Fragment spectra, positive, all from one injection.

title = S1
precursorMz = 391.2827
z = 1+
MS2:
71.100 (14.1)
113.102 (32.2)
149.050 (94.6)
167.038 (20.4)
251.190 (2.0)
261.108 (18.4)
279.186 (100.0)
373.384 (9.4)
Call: Ion formula probably C24H39O4+. A better scan would help confirm this. Some main peaks are unassigned, so the spectrum may be mixed. RT 59.4 min.

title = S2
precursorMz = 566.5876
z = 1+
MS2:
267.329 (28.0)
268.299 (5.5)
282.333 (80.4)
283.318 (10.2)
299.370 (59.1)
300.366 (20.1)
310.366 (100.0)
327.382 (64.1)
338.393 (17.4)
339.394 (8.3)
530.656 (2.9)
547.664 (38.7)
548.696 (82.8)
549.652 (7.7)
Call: Ion formula probably C37H76NO2+. A better scan would help confirm this. RT 59.8 min.

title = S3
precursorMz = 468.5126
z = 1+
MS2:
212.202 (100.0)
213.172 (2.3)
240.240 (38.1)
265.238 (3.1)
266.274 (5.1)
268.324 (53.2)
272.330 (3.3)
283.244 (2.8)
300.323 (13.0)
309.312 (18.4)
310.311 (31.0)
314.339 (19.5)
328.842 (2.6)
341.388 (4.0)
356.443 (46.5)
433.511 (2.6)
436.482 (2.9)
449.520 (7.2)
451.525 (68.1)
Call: Ion formula probably C31H66NO+. RT 60.2 min.

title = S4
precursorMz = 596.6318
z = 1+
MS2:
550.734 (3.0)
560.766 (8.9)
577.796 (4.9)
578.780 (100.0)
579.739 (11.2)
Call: Ion formula probably C39H82NO2+. A better scan would help confirm this. RT 60.4 min.

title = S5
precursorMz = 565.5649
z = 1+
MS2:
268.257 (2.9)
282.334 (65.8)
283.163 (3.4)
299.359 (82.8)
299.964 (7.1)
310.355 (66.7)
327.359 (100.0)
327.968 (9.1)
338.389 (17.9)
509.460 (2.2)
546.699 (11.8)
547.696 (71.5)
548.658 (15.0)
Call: The ion is C36H73N2O2+. A better scan would help confirm this. Some main peaks are unassigned, so the spectrum may be mixed. RT 59.9 min.

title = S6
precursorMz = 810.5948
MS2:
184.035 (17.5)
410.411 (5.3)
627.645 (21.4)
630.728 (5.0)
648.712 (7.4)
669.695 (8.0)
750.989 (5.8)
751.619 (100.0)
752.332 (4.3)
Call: Ion formula probably C46H85NO8P+. A better scan would help confirm this. Some main peaks are unassigned, so the spectrum may be mixed. RT 60.0 min.

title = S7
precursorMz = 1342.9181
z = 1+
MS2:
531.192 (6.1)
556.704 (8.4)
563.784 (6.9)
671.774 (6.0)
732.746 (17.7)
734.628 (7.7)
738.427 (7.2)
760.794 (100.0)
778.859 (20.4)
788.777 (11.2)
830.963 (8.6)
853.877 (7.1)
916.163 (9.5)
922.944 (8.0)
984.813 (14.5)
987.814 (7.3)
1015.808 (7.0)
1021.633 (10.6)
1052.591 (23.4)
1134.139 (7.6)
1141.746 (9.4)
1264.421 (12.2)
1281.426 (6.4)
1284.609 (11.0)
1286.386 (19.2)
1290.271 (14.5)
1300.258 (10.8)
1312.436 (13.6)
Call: Ion formula probably C84H130NO8P2+. This ion alone may not settle the call. Some main peaks are unassigned, so the spectrum may be mixed. RT 59.6 min.

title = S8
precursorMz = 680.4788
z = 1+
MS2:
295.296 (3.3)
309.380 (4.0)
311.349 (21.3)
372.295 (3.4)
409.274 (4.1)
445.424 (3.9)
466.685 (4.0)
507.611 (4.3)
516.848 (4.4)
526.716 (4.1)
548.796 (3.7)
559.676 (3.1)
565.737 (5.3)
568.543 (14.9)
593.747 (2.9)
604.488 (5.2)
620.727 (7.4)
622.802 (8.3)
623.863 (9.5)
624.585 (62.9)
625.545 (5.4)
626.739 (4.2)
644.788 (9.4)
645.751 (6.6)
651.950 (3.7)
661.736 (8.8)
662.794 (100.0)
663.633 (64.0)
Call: Ion formula probably C42H67NO4P+. This ion alone may not settle the call. Some main peaks are unassigned, so the spectrum may be mixed. RT 60.2 min.

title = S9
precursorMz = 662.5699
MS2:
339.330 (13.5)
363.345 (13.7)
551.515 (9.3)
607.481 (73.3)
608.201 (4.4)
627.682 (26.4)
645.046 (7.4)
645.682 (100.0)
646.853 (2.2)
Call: Ion formula probably C41H76NO5+. Some main peaks are unassigned, so the spectrum may be mixed. RT 60.1 min.

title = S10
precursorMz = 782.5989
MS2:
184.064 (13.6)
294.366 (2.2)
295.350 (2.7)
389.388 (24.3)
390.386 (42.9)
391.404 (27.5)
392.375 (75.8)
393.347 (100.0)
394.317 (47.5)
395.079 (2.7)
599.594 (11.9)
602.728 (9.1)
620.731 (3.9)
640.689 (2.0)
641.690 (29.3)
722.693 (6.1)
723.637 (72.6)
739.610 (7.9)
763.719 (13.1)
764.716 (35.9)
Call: Ion formula probably C45H85NO7P+. A better scan would help confirm this. RT 60.1 min.

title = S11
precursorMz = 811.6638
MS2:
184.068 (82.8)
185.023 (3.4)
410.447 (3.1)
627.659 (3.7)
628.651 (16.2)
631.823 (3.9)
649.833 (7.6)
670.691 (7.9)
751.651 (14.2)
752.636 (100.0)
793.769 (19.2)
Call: Ion formula probably C47H92N2O6P+. RT 60.0 min.

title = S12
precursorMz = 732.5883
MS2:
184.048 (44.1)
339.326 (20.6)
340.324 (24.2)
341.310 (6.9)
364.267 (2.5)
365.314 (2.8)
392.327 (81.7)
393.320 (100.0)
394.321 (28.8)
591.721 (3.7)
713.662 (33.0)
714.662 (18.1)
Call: The ion is C41H83NO7P+. A better scan would help confirm this. RT 60.4 min.

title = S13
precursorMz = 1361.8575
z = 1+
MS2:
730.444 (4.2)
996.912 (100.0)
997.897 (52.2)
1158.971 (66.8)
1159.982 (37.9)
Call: Tentatively CCCCCCCCCCCCCC=CC(O)C(COC1OC(CO)C(OC2OC(CO)C(OC3OC(CO)C(O)C(O)C3NC(C)=O)C(OC3OC(CO)C(O)C(O)C3O)C2O)C(O)C1O)NC(=O)CCCCCCCCCCCCCCCCCCCCCCC or a related isomer (C68H126N2O23, [M+Na]+). A better scan would help confirm this. (p = 0.51). RT 60.4 min.

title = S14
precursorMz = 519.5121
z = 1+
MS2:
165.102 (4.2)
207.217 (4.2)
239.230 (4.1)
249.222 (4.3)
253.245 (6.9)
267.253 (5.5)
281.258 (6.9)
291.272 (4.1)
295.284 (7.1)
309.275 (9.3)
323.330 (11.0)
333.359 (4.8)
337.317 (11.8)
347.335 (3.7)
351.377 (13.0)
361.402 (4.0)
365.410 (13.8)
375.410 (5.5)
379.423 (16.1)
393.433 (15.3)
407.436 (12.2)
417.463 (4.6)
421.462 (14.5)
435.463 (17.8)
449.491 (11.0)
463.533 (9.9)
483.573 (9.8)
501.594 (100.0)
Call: Ion formula probably C35H67O2+. A better scan would help confirm this. Some main peaks are unassigned, so the spectrum may be mixed. RT 60.1 min.

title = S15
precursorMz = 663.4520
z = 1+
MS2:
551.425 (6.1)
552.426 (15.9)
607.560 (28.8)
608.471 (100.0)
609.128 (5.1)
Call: The ion is C42H64O4P+. A better scan would help confirm this. Some main peaks are unassigned, so the spectrum may be mixed. RT 60.2 min.

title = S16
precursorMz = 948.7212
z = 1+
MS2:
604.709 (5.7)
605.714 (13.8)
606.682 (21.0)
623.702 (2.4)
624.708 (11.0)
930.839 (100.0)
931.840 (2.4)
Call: Ion formula probably C52H100NO13+. What was isolated is the M+2 isotope of that ion. RT 59.9 min.

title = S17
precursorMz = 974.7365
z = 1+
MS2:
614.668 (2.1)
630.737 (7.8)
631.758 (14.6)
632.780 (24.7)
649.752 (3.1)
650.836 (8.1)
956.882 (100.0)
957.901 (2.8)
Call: Ion formula probably C54H102NO13+. What was isolated is the M+2 isotope of that ion. RT 59.8 min.

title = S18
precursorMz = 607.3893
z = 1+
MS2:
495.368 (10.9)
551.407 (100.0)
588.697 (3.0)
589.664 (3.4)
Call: Ion formula probably C38H56O4P+. A better scan would help confirm this. RT 60.3 min.

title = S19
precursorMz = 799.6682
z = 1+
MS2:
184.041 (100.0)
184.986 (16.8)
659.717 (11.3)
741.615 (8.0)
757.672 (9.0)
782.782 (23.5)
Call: Ion formula probably C46H92N2O6P+. A better scan would help confirm this. RT 60.1 min.

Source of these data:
Organism or sample type: Homo sapiens
Instrument: LTQ Orbitrap Velos
Time: 48 h
Material: primary lung fibroblasts
Treatment: mock infection (control)
Method: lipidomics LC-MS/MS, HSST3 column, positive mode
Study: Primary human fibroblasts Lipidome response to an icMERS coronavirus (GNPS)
